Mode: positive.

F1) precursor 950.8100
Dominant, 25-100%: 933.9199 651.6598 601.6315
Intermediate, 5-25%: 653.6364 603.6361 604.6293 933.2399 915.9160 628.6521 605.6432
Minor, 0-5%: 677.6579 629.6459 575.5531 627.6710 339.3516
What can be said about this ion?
Composition C61H106NO6+; not identified further. What was isolated is the M+2 isotope of that ion. RT = 27.4 min

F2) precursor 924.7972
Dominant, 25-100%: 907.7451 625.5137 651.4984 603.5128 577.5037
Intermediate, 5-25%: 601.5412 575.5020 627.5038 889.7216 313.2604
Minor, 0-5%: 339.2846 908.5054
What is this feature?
Composition C59H106NO6+; not identified further. This scan alone may not settle the call. Much of the strong signal is not assigned to this ion. RT = 27.5 min

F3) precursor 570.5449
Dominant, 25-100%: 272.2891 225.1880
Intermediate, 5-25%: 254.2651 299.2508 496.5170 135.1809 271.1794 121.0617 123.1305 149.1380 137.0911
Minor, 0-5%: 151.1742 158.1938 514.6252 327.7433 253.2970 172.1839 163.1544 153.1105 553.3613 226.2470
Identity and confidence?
Best ion formula, uncertain: C35H72NO4+. This scan alone may not settle the call. RT = 27.6 min

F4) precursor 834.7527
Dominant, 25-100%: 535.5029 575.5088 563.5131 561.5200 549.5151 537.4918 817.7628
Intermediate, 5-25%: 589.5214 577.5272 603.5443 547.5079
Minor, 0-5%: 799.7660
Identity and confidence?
Composition C52H100NO6+; not identified further. This scan alone may not settle the call. RT = 27.3 min

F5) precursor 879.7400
Dominant, 25-100%: 623.5192 [C36H72NaO6+] 597.5316 599.5220 [C36H71O6+]
Intermediate, 5-25%: 577.5551 [C38H73O3+] 625.5341 [C36H74NaO6+] 601.5287 575.5274 861.7964 578.5703 579.5629 603.5424 604.5732
Minor, 0-5%: 605.5978 580.5409 624.5383 598.5193 600.4946 581.5436 602.5435
What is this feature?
Ion C55H100NaO6+, likely [M+Na]+ of C55H100O6; structure open. Likely class: Glycerolipids. This scan alone may not settle the call. RT = 27.7 min

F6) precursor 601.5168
Dominant, 25-100%: 601.5185 [C39H69O4+ precursor] 95.0851 [C7H11+] 109.1008 [C8H13+] 121.1009 [C9H13+] 135.1167 [C10H15+] 123.1166 [C9H15+] 263.2367 [C18H31O+]
Intermediate, 5-25%: 97.1008 [C7H13+] 149.1322 [C11H17+] 265.2521 [C18H33O+] 107.0852 [C8H11+] 93.0694 [C7H9+] 137.1323 [C10H17+] 163.1479 [C12H19+] 247.2417 [C18H31+] 111.1165 [C8H15+] 133.1010 [C10H13+] 161.1322 [C12H17+] 545.4929 [C36H65O3+ loss of C3H4O] 175.1478 [C13H19+] 245.2261 [C18H29+] 151.1479 [C11H19+]
Which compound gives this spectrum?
Best ion formula, uncertain: C39H69O4+. RT = 27.6 min

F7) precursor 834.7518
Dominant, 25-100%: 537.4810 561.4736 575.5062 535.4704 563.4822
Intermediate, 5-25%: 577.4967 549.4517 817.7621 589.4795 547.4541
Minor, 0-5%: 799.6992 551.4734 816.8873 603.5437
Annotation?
Composition C52H100NO6+; not identified further. RT = 27.5 min

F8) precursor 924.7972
Dominant, 25-100%: 603.5347 [C39H71O4+] 907.7915 577.5205
Intermediate, 5-25%: 623.5162 625.5187 [C41H69O4+] 627.5212 [C40H69NO4+•] 605.5236 651.5314 [C43H71O4+] 287.2055 889.7691
Minor, 0-5%: 341.3137 601.5811 269.1960 313.3086 339.3083
Identity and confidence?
Composition C59H106NO6+; not identified further. This scan alone may not settle the call. RT = 27.6 min

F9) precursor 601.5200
Dominant, 25-100%: 601.5172 [C39H69O4+ precursor] 95.0851 [C7H11+] 109.1009 [C8H13+] 121.1010 [C9H13+] 135.1167 [C10H15+]
Intermediate, 5-25%: 123.1166 [C9H15+] 263.2369 [C18H31O+] 97.1008 [C7H13+] 93.0695 [C7H9+] 149.1322 [C11H17+] 107.0853 [C8H11+] 265.2523 [C18H33O+] 163.1479 [C12H19+] 133.1010 [C10H13+] 137.1323 [C10H17+] 161.1323 [C12H17+] 147.1167 [C11H15+] 247.2420 [C18H31+] 175.1479 [C13H19+] 111.1166 [C8H15+] 119.0854 [C9H11+] 151.1480 [C11H19+]
Which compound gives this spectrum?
Ion C39H69O4+, likely [M+H-H2O]+ of C39H70O5; structure open. RT = 27.3 min

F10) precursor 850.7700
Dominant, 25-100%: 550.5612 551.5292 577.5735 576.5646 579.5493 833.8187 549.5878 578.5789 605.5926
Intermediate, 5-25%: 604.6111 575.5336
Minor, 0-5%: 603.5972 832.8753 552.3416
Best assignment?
Best ion formula, uncertain: C53H102NO6+. What was isolated is the M+2 isotope of that ion. RT = 27.6 min

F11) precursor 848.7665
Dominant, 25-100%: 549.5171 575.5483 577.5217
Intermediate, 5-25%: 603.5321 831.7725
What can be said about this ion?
Best ion formula, uncertain: C53H102NO6+. RT = 27.6 min

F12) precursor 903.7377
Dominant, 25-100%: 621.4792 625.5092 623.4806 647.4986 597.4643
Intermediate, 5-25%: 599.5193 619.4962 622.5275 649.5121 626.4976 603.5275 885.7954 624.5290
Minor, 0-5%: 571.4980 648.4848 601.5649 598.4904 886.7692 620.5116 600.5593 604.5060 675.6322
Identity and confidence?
Composition C57H100NaO6+; not identified further. This scan alone may not settle the call. RT = 27.4 min

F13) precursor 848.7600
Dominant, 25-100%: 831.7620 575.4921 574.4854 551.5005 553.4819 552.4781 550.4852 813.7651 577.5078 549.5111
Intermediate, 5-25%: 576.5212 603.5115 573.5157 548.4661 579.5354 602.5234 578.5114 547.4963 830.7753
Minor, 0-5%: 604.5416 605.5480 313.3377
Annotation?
Best ion formula, uncertain: C53H100NO6+. What was isolated is the M+2 isotope of that ion. RT = 27.3 min

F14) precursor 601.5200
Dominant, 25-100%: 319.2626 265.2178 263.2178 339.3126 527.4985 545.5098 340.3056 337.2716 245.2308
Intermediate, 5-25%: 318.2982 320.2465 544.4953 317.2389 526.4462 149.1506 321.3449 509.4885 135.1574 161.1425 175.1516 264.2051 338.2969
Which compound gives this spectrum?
Best ion formula, uncertain: C39H69O4+. This scan alone may not settle the call. RT = 27.3 min

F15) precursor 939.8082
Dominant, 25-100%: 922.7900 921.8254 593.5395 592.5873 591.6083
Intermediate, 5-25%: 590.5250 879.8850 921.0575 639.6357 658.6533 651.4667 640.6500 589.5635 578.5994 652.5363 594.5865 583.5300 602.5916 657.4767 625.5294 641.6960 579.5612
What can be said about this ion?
Best ion formula, uncertain: C59H107N2O6+. Another ion of the same compound would help confirm this. RT = 27.5 min

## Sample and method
Organism or sample type: Homo sapiens
Instrument: LTQ Velos ETD
Material: blood plasma
Method: LC-MS/MS lipidomics, positive mode
Clinical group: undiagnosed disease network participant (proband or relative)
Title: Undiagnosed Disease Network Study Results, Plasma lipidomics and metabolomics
